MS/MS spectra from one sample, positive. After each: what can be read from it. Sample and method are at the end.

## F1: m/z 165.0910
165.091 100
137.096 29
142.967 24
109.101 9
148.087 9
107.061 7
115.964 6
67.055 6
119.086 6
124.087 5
Likely formula C10H12O2 ([M+H]+, ion C10H13O2+). RT = 7.7 min

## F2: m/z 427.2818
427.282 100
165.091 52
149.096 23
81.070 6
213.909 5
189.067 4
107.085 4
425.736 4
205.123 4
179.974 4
Tentative formulas, best first: C20H44O7P+ 0.54; C25H40NaO4+ 0.14. The first would be C20H43O7P as [M+H]+. If C20H44O7P+: main product ions: 205.123 C13H17O2+, 189.067 C8H14O3P+, 165.091 C10H13O2+, 149.096 C10H13O+, 107.085 C8H11+, 81.070 C6H9+. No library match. RT = 7.1 min

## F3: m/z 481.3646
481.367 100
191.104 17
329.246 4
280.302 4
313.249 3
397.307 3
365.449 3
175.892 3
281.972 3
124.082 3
Best ion formula, uncertain: C30H50NaO3+. A better scan would help confirm this. (p = 0.69). RT = 7.4 min.
Annotated peaks: m/z 481.367 precursor; m/z 397.307 C25H42NaO2+ (C5H8O lost); m/z 329.246 C20H34NaO2+ (C10H16O lost); m/z 313.249 C20H34NaO+ (C10H16O2 lost); m/z 191.104 C10H16NaO2+

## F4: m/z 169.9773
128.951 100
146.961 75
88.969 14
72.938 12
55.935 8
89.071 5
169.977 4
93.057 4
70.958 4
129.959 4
Reads as inorganic or metal-containing ion. (p = 0.80). RT = 7.6 min

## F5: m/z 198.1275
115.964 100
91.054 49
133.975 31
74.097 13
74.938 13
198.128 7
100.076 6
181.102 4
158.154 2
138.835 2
The ion is C14H16N+. Much of the strong signal is not assigned to this ion. RT = 7.8 min

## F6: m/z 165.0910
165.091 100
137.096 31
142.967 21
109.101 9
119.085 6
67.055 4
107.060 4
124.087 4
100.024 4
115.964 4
Likely formula C10H12O2 ([M+H]+, ion C10H13O2+). (p = 0.71). RT = 7.1 min.
Chance of each structure for C10H12O2 [M+H]+: Duroquinone, CC1=C(C)C(=O)C(C)=C(C)C1=O, p=37%; CC1=C2CCC(C)C=C2OC1=O, p=4%; not listed, p=59%
Annotated peaks: m/z 165.091 precursor; m/z 137.096 C9H13O+ (CO lost); m/z 119.085 C9H11+ (CH2O2 lost); m/z 109.101 C8H13+ (C2O2 lost); m/z 67.055 C5H7+ (C5H6O2 lost)

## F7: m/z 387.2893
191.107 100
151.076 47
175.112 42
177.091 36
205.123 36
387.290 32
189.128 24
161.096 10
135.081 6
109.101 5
Best ion formula, uncertain: C25H39O3+. (p = 0.89). RT = 7.4 min.
Chance of each structure: 11'-Carboxy-gamma-chromanol, Cc1c(O)cc2c(c1C)OC(C)(CCCC(C)CCCC(C)CCC(=O)O)CC2 as [M+H-H2O]+, p=25%; CC(=O)C(C)CCCC(C)=CCCC1(C)CCc2c(C)c(O)c(C)c(C)c2O1 as [M+H]+, p=6%; not listed, p=69%
Annotated peaks: m/z 387.290 precursor; m/z 205.123 C13H17O2+ (C12H22O lost); m/z 191.107 C12H15O2+ (C13H24O lost); m/z 189.128 C13H17O+ (C12H22O2 lost); m/z 177.091 C11H13O2+; m/z 175.112 C12H15O+; m/z 161.096 C11H13O+; m/z 151.076 C9H11O2+; m/z 135.081 C9H11O+; m/z 109.101 C8H13+

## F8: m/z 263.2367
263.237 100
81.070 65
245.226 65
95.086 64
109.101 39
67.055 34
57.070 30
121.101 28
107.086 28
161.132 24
The ion is C18H31O+. (p = 1.00). RT = 7.2 min.
Annotated peaks: m/z 263.237 precursor; m/z 245.226 C18H29+ (H2O lost); m/z 161.132 C12H17+ (C6H14O lost); m/z 121.101 C9H13+ (C9H18O lost); m/z 109.101 C8H13+ (C10H18O lost); m/z 107.086 C8H11+ (C10H20O lost); m/z 95.086 C7H11+ (C11H20O lost); m/z 81.070 C6H9+ (C12H22O lost); m/z 67.055 C5H7+ (C13H24O lost); m/z 57.070 C4H9+

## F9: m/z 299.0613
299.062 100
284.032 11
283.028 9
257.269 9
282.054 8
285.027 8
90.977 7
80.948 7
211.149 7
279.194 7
Best ion formula, uncertain: C12H16N2O3PS+. A better scan would help confirm this. RT = 7.6 min

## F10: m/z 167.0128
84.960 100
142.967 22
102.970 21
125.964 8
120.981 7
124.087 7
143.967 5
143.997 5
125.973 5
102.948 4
Reads as inorganic or metal-containing ion. (p = 0.80). RT = 7.5 min

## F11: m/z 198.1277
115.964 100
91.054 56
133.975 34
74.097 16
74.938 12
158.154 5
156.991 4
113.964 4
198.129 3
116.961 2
The ion is C14H16N+. Much of the strong signal is not assigned to this ion. RT = 7.3 min

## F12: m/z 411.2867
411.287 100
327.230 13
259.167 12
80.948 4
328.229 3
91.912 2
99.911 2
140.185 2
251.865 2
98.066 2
Best ion formula, uncertain: C25H40NaO3+. A better scan would help confirm this. (p = 0.79). RT = 7.4 min.
Annotated peaks: m/z 411.287 precursor; m/z 327.230 C20H32NaO2+ (C5H8O lost); m/z 259.167 C15H24NaO2+ (C10H16O lost)

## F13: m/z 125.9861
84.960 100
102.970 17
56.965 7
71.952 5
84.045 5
Reads as calcium adduct ion (CaC3H4NO2+). (p = 0.65). RT = 7.2 min

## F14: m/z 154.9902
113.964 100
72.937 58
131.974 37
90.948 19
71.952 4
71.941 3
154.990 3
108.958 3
Reads as inorganic or metal-containing ion. (p = 0.80). RT = 7.1 min

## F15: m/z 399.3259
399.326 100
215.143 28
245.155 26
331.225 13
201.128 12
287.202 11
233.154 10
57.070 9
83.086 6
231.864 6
Best ion formula, uncertain: C27H43O2+. (p = 0.69). RT = 7.4 min.
Chance of each structure for C27H42O2 [M+H]+: CC(C)CCCC(C)C1CCC2C3=CCC4CC(=O)CCC4(C)C3C(=O)CC21C, p=17%; CCCCCC1CCC(C(=O)Oc2ccc(C3CCC(CCC)CC3)cc2)CC1, p=11%; (4-hexylcyclohexyl) 4-(4-ethylcyclohexyl)benzoate, CCCCCCC1CCC(OC(=O)c2ccc(C3CCC(CC)CC3)cc2)CC1, p=8%; not listed, p=64%
Annotated peaks: m/z 399.326 precursor; m/z 287.202 C19H27O2+ (C8H16 lost); m/z 245.155 C16H21O2+ (C11H22 lost); m/z 233.154 C15H21O2+ (C12H22 lost); m/z 215.143 C15H19O+ (C12H24O lost); m/z 201.128 C14H17O+ (C13H26O lost); m/z 83.086 C6H11+; m/z 57.070 C4H9+

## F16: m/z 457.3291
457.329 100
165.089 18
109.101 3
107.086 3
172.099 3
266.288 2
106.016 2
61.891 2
By mass alone: 109.101 C8H13+, 107.086 C8H11+. No confident formula. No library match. RT = 7.2 min

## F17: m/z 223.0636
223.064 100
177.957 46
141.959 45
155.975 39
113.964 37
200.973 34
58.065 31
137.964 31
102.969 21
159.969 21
Reads as inorganic or metal-containing ion. (p = 0.80). RT = 7.6 min

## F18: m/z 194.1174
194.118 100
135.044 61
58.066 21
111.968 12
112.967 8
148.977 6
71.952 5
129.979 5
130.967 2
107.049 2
Likely formula C11H16NO2 ([M]+, ion C11H16NO2+). (p = 0.74). RT = 7.7 min.
Chance of each structure for C11H16NO2 [M]+: (4-carboxyphenyl)methyl-trimethylazanium, C[N+](C)(C)Cc1ccc(C(=O)O)cc1, p=53%; not listed, p=47%
Annotated peaks: m/z 194.118 precursor; m/z 135.044 C8H7O2+ (C3H9N lost); m/z 58.066 C3H8N+ (C8H8O2 lost)

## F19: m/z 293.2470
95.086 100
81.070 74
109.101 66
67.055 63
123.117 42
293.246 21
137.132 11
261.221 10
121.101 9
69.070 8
Probably FA 18:3 methyl ester, C19H32O2, as [M+H]+. (p = 0.74). RT = 7.2 min.
Annotated peaks: m/z 293.246 precursor; m/z 261.221 C18H29O+ (CH4O lost); m/z 137.132 C10H17+ (C9H16O2 lost); m/z 123.117 C9H15+ (C10H18O2 lost); m/z 121.101 C9H13+ (C10H20O2 lost); m/z 109.101 C8H13+ (C11H20O2 lost); m/z 95.086 C7H11+ (C12H22O2 lost); m/z 81.070 C6H9+; m/z 69.070 C5H9+; m/z 67.055 C5H7+

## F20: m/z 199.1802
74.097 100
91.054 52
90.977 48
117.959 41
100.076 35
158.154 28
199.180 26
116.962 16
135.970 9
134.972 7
Best ion formula, uncertain: C11H23N2O+. (p = 0.61). RT = 7.1 min.
Chance of each structure for C11H22N2O [M+H]+: 3-cyclohexyl-1,1-diethylurea, CCN(CC)C(=O)NC1CCCCC1, p=49%; not listed, p=51%
Annotated peaks: m/z 199.180 precursor; m/z 158.154 C9H20NO+ (C2H3N lost); m/z 100.076 C5H10NO+ (C6H13N lost); m/z 91.054 C7H7+ (C4H16N2O lost); m/z 74.097 C4H12N+ (C7H11NO lost)

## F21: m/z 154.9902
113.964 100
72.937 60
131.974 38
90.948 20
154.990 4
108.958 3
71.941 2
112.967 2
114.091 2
Reads as inorganic or metal-containing ion. (p = 0.80). RT = 7.7 min

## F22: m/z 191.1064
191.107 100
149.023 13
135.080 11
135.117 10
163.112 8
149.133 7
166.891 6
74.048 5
Best ion formula, uncertain: C12H15O2+. RT = 7.4 min

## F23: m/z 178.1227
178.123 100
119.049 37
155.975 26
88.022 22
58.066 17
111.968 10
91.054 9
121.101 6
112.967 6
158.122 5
The ion is C11H16NO+. RT = 7.3 min

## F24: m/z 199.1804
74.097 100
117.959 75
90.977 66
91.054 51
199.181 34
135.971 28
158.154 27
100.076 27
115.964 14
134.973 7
Best ion formula, uncertain: C11H23N2O+. Class: Organic carbonic acids and derivatives. (p = 0.61). RT = 7.6 min.
Chance of each structure for C11H22N2O [M+H]+: 3-cyclohexyl-1,1-diethylurea, CCN(CC)C(=O)NC1CCCCC1, p=49%; not listed, p=51%
Annotated peaks: m/z 199.181 precursor; m/z 158.154 C9H20NO+ (C2H3N lost); m/z 100.076 C5H10NO+ (C6H13N lost); m/z 91.054 C7H7+ (C4H16N2O lost); m/z 74.097 C4H12N+ (C7H11NO lost)

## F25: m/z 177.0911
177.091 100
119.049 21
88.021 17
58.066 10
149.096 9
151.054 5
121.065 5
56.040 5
The ion is C11H13O2+. A better scan would help confirm this. RT = 7.1 min

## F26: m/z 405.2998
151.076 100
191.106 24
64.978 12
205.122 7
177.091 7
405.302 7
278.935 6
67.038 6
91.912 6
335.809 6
[M+H]+ of C25H40O4; a weak lead is 11'-Carboxy-gamma-chromanol, Cc1c(O)cc2c(c1C)OC(C)(CCCC(C)CCCC(C)CCC(=O)O)CC2 or something close to it. A better scan would help confirm this. (p = 0.51). RT = 7.4 min.
Chance of each structure for C25H40O4 [M+H]+: 11'-Carboxy-gamma-chromanol, Cc1c(O)cc2c(c1C)OC(C)(CCCC(C)CCCC(C)CCC(=O)O)CC2, p=30%; not listed, p=70%
Annotated peaks: m/z 405.302 precursor; m/z 205.122 C13H17O2+; m/z 191.106 C12H15O2+; m/z 177.091 C11H13O2+; m/z 151.076 C9H11O2+

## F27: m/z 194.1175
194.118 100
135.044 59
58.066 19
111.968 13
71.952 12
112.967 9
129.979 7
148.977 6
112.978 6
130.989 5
Likely formula C11H16NO2 ([M]+, ion C11H16NO2+). (p = 0.74). RT = 7.2 min.
Chance of each structure for C11H16NO2 [M]+: (4-carboxyphenyl)methyl-trimethylazanium, C[N+](C)(C)Cc1ccc(C(=O)O)cc1, p=53%; not listed, p=47%
Annotated peaks: m/z 194.118 precursor; m/z 135.044 C8H7O2+ (C3H9N lost); m/z 58.066 C3H8N+ (C8H8O2 lost)

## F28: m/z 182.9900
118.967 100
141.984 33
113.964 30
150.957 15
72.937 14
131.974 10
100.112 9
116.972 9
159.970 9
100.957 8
Reads as inorganic or metal-containing ion. (p = 0.80). RT = 7.6 min

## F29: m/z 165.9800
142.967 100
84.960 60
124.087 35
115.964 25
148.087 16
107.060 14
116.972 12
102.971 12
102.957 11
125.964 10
Reads as inorganic or metal-containing ion. (p = 0.80). RT = 7.8 min

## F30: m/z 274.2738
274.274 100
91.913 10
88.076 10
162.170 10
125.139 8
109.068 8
The ion is C16H36NO2+. RT = 7.6 min

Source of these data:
Species: Rattus norvegicus
MS platform: Q Exactive
Preparation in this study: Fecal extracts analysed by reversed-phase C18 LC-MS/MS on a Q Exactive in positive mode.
Setting: chronic disruption of rhythms
Material: feces
Treatment: control diet
Data set: ONR Primary - Rat - fecal
Tags: ONR, Stool, metabolomics, sleep, GNPS
